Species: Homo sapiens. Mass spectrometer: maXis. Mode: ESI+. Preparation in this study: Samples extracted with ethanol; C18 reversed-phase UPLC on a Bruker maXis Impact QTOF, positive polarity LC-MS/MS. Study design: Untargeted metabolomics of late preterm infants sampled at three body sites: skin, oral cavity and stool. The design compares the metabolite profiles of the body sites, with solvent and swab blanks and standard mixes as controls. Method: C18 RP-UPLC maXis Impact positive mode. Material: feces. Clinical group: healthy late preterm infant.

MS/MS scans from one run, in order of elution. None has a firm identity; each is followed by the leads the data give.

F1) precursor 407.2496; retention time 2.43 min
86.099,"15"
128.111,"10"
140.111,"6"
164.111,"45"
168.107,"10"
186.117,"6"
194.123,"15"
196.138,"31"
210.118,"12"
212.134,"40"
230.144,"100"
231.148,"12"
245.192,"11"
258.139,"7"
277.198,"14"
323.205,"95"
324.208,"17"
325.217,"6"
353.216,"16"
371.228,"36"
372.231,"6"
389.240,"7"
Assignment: Mass differences fit 2 H2O to 371.228, 3 H2O to 353.216. Formula: undetermined. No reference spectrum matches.

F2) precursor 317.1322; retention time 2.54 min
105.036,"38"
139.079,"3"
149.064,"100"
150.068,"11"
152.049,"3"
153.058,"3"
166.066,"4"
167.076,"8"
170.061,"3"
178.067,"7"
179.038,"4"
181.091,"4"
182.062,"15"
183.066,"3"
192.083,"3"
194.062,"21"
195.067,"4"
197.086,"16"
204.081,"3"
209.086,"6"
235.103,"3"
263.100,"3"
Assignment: Tentative composition C18H19O5+. What was isolated is the M+2 isotope of that ion.

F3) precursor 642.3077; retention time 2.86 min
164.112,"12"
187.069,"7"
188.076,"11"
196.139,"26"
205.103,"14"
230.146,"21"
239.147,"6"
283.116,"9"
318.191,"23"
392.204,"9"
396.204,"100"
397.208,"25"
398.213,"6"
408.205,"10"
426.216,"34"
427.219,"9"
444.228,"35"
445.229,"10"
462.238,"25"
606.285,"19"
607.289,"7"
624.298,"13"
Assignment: Mass differences fit H2O to 624.298, 2 H2O to 606.285. Formula: undetermined. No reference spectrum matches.

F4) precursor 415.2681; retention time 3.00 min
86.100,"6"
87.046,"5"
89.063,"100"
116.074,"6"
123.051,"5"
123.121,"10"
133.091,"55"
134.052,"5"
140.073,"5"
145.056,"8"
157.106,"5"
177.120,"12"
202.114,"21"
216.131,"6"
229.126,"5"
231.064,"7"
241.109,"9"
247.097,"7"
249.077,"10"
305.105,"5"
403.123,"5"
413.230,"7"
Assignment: Low-mass fragments fit 140.073 C7H10NO2+, 87.046 C4H7O2+. Formula: undetermined. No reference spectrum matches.

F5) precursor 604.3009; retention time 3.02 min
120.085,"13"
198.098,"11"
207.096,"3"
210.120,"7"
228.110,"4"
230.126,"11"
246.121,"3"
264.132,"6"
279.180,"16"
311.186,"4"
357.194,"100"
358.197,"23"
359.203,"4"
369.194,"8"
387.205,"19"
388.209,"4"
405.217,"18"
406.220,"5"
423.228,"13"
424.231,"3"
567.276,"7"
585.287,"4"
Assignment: Tentative composition C29H42N5O9+. This scan alone may not settle the call. Confidence 0.67.
Assigned peaks: 230.126 C8H16N5O3+ | 210.120 C5H16N5O4+
Candidates for C29H41N5O9 [M+H]+, with the chance of each: beta-casochemotide-1, CC(C)C(NC(=O)C1CCCN1C(=O)C(N)Cc1ccc(O)cc1)C(=O)NC(CCC(=O)O)C(=O)N1CCCC1C(=O)O (45%) | something else (55%)

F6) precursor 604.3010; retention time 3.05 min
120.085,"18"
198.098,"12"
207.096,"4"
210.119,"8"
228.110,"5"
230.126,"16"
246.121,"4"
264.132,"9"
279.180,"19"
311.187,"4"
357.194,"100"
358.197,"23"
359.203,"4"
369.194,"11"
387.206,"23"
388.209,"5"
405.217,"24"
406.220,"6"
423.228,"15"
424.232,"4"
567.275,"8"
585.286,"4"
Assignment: Ranked ion formulas (unconfirmed): C34H42N3O7+ (score 0.17, explains 94%). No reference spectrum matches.

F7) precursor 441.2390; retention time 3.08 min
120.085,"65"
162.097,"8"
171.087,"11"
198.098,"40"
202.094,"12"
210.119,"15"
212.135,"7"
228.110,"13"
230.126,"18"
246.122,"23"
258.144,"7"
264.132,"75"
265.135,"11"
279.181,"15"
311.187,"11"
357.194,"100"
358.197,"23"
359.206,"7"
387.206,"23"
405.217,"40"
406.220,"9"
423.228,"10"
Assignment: Mass differences fit 2 H2O to 405.217, 3 H2O to 387.206. Formula: undetermined. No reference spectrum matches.

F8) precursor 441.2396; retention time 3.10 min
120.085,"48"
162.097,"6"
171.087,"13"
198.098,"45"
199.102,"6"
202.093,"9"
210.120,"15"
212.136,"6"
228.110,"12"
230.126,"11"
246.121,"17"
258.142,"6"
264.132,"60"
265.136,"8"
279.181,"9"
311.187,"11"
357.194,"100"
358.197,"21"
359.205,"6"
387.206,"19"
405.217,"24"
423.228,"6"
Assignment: Mass differences fit 2 H2O to 405.217, 3 H2O to 387.206. Formula: undetermined. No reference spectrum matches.

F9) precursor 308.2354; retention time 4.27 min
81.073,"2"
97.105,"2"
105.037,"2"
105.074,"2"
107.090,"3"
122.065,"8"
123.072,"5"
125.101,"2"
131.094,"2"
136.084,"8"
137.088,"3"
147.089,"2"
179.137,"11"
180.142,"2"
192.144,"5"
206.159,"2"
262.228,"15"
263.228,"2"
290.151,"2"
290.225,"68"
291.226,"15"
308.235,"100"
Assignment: Mass differences fit H2O to 290.225, CH2O2 to 262.228. Ranked ion formulas (unconfirmed): C17H30N3O2+ (score 0.18, explains 32%). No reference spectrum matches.

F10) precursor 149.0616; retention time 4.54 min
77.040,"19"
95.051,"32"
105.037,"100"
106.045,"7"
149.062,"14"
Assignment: The ion is C9H9O2+. This scan alone may not settle the call. Much of the strong signal is not assigned to this ion.

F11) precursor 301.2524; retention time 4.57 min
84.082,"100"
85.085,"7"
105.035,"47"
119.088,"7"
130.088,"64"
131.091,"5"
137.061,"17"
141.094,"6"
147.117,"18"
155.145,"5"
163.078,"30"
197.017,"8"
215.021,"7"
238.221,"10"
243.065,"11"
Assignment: [M+H]+ of C16H32N2O3; best candidate, uncertain: Lys-C10:0, CCCCCCCCCC(=O)NC(CCCCN)C(=O)O. This scan alone may not settle the call. Confidence 0.59.
Assigned peaks: 155.145 C10H19O+ | 147.117 C11H15+ | 137.061 C8H9O2+ | 130.088 C6H12NO2+ | 105.035 C7H5O+ | 84.082 C5H10N+
Candidates for C16H32N2O3 [M+H]+, with the chance of each: Lys-C10:0, CCCCCCCCCC(=O)NC(CCCCN)C(=O)O (59%) | something else (41%)

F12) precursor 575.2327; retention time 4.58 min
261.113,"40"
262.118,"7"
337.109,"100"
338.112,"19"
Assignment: Tentative composition C31H36NaO9+. This scan alone may not settle the call. Confidence 0.68.
Assigned peaks: 337.109 C20H17O5+

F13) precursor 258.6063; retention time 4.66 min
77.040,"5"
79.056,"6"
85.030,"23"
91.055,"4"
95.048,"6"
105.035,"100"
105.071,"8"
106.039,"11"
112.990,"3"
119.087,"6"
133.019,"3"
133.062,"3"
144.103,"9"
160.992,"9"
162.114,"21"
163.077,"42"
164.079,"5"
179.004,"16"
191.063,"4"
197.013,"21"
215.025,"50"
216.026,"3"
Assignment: Formula: undetermined. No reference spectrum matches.

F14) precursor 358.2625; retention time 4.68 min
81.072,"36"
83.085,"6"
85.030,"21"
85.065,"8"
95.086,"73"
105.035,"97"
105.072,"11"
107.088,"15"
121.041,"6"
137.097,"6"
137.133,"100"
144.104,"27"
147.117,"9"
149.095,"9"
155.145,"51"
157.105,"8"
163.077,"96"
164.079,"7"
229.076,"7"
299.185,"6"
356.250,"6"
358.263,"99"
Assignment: C19H36NO5+; most likely C19H35NO5 as [M+H]+. No structure assigned. Confidence 0.75.
Assigned peaks: 358.263 precursor | 299.185 C16H27O5+ (C3H9N lost) | 155.145 C10H19O+ | 149.095 C10H13O+ | 147.117 C11H15+ | 144.104 C7H14NO2+ | 137.133 C10H17+ | 137.097 C9H13O+ | 105.035 C7H5O+ | 95.086 C7H11+ | 85.065 C5H9O+ | 83.085 C6H11+

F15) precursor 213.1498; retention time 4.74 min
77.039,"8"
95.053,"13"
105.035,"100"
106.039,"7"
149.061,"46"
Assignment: The ion is C12H21O3+. This scan alone may not settle the call. Confidence 0.97.
Assigned peaks: 105.035 C7H5O+ | 77.039 C6H5+
